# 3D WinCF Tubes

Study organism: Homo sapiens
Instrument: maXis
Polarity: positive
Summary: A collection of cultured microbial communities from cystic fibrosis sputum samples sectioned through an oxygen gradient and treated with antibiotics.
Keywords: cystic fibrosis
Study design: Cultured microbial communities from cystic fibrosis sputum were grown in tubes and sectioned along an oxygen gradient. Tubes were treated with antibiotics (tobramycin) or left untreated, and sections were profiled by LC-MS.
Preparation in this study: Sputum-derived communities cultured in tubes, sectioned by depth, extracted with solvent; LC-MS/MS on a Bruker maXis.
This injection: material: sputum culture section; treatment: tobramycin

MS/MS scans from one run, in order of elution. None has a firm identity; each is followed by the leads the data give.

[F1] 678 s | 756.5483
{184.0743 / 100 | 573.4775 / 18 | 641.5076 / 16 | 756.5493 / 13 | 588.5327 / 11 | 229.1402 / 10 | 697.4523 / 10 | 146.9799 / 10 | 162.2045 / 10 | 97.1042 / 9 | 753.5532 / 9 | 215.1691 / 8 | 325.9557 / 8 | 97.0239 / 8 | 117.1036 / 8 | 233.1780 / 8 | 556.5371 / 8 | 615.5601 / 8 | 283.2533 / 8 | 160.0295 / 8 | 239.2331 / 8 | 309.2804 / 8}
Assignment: A weak lead: PC 34:3, C42H78NO8P, [M+H]+. This scan alone may not settle the call. Confidence 0.66.
Peaks:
- 309.2804 C20H37O2+
- 588.5327 C38H70NO3+
- 756.5493 C42H79NO8P+ precursor

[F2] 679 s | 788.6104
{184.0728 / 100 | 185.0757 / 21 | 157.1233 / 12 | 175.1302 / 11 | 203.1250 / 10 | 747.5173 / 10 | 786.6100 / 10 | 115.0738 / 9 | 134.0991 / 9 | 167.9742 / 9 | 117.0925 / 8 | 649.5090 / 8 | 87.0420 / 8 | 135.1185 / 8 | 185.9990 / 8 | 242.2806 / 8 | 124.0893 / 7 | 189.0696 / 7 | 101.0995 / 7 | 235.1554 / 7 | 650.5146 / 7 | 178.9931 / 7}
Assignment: A weak lead: PC 36:1, C44H86NO8P, [M+H]+. Confidence 0.58.
Peaks:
- 115.0738 C6H11O2+
- 178.9931 CH8O8P+
- 189.0696 C15H9+
- 649.5090 C36H74O7P+
- 650.5146 C35H73NO7P+

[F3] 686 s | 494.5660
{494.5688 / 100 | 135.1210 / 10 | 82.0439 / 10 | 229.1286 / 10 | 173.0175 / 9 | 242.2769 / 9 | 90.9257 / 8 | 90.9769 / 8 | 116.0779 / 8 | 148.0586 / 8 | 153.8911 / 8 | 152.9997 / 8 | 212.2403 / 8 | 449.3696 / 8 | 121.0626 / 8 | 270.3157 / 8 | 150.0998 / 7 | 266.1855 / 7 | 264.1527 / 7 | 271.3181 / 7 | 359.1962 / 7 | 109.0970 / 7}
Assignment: Ion formula probably C34H72N+.

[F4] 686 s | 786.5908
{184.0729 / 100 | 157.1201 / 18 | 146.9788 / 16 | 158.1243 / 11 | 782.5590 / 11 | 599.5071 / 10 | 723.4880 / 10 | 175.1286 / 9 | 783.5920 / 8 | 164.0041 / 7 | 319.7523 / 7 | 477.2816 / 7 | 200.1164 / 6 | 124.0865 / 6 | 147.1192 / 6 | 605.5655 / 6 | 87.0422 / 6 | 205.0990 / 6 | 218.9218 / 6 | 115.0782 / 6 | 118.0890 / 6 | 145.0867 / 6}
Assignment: Ion formula probably C44H83NO8P+. The selected precursor is its M+2 isotope peak. Confidence 0.64.

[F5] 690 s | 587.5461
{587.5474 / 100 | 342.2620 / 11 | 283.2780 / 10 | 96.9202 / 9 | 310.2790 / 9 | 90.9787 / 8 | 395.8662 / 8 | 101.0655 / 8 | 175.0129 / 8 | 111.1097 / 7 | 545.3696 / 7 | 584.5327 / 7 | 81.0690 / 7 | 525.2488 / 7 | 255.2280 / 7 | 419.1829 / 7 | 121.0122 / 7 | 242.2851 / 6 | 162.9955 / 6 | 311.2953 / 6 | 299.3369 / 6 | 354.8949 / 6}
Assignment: Ion formula probably C36H72N2NaO2+. Another ion of the same compound would help confirm this.

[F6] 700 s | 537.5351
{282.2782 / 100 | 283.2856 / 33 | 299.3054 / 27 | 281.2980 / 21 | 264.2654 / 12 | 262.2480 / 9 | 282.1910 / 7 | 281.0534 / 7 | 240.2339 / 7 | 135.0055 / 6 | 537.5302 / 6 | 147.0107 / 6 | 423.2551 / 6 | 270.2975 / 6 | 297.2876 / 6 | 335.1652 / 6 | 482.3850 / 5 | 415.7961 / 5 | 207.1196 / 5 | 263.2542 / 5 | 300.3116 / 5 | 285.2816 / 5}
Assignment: Ion formula probably C34H69N2O2+. Confidence 0.63.
Peaks:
- 264.2654 C18H34N+
- 282.2782 C18H36NO+
- 297.2876 C18H37N2O+
- 299.3054 C18H39N2O+
- 537.5302 C34H69N2O2+ precursor
Chance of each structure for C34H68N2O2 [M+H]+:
- N-[2-(hexadecanoylamino)ethyl]hexadecanamide, CCCCCCCCCCCCCCCC(=O)NCCNC(=O)CCCCCCCCCCCCCCC (20%)
- 2-hexyl-N-[2-(2-hexyldecanoylamino)ethyl]decanamide, CCCCCCCCC(CCCCCC)C(=O)NCCNC(=O)C(CCCCCC)CCCCCCCC (3%)
- other (77%)

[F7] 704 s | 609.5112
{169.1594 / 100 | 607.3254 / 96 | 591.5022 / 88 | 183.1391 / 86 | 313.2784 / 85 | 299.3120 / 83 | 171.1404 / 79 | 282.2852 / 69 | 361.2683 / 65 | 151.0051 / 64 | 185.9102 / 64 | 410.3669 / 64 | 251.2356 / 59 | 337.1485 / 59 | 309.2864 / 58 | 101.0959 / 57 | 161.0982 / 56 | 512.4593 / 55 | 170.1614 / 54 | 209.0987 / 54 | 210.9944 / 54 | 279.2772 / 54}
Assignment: Ion formula probably C37H69O6+. Another ion of the same compound would help confirm this. Some main peaks are unassigned, so the spectrum may be mixed.

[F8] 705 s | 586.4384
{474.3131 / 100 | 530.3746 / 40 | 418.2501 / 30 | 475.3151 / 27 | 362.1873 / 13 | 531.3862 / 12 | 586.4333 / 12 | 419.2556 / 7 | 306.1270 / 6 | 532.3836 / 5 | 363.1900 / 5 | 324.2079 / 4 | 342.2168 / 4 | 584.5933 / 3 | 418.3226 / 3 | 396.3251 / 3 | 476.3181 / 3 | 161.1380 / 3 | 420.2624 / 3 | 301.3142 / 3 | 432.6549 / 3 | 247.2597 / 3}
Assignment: C36H61NO3P+; most likely C36H60NO3P as [M+H]+. No structure assigned. Class: Benzene and substituted derivatives. Confidence 0.80.
Peaks:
- 342.2168 C18H33NO3P+
- 362.1873 C20H29NO3P+
- 418.2501 C24H37NO3P+
- 474.3131 C28H45NO3P+
- 530.3746 C32H53NO3P+ (loss of C4H8)
- 586.4333 C36H61NO3P+ precursor
Chance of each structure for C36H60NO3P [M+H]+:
- CCCCN(CCCC)P(=O)(Oc1ccc(C(C)(C)C)cc1C(C)(C)C)Oc1ccc(C(C)(C)C)cc1C(C)(C)C (in silico) (11%)
- CC(C)(C)c1cc(C(C)(C)C)c(OP(N)(=O)Oc2c(C(C)(C)C)cc(C(C)(C)C)cc2C(C)(C)C)c(C(C)(C)C)c1 (in silico) (3%)
- other (86%)

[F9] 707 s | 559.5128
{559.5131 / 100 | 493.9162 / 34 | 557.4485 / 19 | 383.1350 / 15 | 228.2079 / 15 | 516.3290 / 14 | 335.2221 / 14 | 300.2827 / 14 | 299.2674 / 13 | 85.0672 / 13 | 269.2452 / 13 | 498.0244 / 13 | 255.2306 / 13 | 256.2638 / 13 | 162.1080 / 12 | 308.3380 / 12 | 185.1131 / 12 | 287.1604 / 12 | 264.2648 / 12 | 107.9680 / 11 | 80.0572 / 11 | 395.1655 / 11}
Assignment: Ion formula probably C34H68N2NaO2+. Another ion of the same compound would help confirm this.

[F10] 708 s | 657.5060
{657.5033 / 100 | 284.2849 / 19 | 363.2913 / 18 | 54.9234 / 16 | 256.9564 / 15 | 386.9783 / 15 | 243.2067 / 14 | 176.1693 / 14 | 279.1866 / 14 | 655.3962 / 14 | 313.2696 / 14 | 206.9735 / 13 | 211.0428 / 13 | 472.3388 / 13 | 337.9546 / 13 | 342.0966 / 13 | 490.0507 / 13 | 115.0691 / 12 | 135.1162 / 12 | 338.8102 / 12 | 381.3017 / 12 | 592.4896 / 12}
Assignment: Ion formula probably C39H70NaO6+. Another ion of the same compound would help confirm this. Some main peaks are unassigned, so the spectrum may be mixed.

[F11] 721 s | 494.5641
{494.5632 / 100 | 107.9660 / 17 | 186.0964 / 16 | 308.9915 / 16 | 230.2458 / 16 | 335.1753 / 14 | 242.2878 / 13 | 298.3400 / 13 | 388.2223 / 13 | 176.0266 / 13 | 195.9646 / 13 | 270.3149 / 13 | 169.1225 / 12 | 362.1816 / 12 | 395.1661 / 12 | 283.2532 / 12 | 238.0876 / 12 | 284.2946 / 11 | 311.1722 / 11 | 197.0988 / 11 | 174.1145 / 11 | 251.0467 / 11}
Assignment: Ion formula probably C34H72N+. This scan alone may not settle the call. Some main peaks are unassigned, so the spectrum may be mixed.

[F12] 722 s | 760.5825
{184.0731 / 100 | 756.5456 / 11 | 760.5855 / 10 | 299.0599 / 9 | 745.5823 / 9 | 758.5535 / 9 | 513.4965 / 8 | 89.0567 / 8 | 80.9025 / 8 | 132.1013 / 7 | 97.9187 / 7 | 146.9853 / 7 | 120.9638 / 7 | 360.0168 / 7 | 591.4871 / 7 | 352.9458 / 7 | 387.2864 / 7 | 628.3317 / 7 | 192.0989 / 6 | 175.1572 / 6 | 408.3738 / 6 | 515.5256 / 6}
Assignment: Likely the lipid PC 34:1 (C42H82NO8P, [M+H]+). Confidence 0.75.
Peaks:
- 132.1013 C6H14NO2+
- 387.2864 C25H39O3+
- 760.5855 C42H83NO8P+ precursor

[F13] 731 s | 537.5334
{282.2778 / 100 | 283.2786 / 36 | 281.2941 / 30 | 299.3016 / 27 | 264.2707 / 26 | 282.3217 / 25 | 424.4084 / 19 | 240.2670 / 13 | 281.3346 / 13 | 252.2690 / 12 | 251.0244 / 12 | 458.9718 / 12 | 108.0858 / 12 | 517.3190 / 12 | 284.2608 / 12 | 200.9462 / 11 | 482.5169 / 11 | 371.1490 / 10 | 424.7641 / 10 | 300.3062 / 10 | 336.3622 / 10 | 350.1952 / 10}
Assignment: Ion formula probably C34H69N2O2+. This scan alone may not settle the call.

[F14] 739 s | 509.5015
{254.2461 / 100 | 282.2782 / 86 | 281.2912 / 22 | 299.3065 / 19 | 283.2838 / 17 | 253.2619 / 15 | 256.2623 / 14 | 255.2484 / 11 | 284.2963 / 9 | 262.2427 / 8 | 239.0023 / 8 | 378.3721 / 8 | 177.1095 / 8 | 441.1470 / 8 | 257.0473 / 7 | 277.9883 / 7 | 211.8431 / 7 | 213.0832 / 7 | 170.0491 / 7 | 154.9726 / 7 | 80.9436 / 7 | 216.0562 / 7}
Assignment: Ranked ion formulas (unconfirmed): C32H65N2O2+, score 0.23. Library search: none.

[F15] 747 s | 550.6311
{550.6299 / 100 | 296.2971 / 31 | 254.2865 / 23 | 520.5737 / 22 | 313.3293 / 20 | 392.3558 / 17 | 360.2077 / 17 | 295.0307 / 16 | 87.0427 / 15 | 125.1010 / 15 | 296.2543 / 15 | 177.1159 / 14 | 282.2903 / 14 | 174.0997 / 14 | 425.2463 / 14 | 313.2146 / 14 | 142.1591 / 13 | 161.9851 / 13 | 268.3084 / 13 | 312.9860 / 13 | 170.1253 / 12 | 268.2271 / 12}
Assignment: Ion formula probably C38H80N+. This scan alone may not settle the call. Some main peaks are unassigned, so the spectrum may be mixed.

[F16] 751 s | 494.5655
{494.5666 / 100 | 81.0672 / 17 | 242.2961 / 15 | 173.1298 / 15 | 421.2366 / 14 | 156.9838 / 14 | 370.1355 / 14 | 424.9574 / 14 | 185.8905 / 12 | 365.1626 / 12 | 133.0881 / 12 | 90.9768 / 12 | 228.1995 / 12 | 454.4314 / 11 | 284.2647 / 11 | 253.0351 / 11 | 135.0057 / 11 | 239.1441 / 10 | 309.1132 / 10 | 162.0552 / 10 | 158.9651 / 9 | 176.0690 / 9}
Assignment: Ion formula probably C34H72N+. This scan alone may not settle the call. Some main peaks are unassigned, so the spectrum may be mixed.

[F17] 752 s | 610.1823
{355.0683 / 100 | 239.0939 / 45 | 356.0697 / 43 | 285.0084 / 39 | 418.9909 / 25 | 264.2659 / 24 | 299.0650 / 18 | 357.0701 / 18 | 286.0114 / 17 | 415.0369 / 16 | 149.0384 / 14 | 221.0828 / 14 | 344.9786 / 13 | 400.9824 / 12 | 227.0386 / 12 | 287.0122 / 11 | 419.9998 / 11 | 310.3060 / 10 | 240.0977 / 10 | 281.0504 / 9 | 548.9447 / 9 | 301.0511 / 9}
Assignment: Reads as siloxane background ion. This scan alone may not settle the call. Confidence 0.93.

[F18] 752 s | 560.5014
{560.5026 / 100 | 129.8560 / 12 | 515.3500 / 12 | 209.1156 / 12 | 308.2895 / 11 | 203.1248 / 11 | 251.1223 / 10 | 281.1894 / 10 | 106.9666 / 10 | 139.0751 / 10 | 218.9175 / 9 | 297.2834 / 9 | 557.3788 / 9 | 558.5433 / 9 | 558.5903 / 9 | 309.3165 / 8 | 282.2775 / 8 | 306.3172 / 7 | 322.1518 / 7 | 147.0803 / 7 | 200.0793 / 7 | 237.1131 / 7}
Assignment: Ion formula C34H67NNaO3+; adduct and structure open. Another ion of the same compound would help confirm this.

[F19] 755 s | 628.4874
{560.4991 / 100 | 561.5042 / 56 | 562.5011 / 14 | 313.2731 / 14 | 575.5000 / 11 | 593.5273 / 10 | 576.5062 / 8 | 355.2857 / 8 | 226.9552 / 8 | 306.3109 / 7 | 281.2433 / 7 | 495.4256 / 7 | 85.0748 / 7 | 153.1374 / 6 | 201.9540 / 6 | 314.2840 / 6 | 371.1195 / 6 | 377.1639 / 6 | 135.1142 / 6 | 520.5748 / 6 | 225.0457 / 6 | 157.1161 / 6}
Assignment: Fragments with one fitting formula: 85.0748 C4H9N2+. No confident formula. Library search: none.

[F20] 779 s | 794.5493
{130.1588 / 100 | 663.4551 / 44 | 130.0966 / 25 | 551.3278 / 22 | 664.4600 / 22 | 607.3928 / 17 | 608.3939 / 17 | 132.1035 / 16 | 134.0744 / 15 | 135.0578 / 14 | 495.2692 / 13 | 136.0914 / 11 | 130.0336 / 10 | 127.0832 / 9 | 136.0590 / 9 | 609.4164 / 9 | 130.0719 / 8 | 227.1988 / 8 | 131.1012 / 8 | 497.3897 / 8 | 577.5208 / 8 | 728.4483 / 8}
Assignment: Fragments with one fitting formula: 130.1588 C8H20N+. No confident formula. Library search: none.

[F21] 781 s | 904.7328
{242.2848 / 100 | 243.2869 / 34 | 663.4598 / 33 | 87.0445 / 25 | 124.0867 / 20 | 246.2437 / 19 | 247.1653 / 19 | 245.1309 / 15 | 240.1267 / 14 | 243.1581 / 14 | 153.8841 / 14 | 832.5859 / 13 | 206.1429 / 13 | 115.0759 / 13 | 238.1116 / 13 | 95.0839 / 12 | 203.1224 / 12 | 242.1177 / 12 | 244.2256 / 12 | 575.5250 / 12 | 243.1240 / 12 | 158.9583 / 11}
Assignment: Fragments with one fitting formula: 115.0759 C6H11O2+, 87.0445 C4H7O2+. No confident formula. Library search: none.

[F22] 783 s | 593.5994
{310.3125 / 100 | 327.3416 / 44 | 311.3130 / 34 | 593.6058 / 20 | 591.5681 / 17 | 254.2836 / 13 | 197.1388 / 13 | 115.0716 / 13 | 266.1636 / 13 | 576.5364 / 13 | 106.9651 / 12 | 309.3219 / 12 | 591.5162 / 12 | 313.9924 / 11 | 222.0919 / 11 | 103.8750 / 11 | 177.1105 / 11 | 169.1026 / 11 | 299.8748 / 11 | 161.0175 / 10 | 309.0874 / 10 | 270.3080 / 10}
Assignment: C38H77N2O2+; most likely C38H76N2O2 as [M+H]+. No structure assigned. Some main peaks are unassigned, so the spectrum may be mixed.
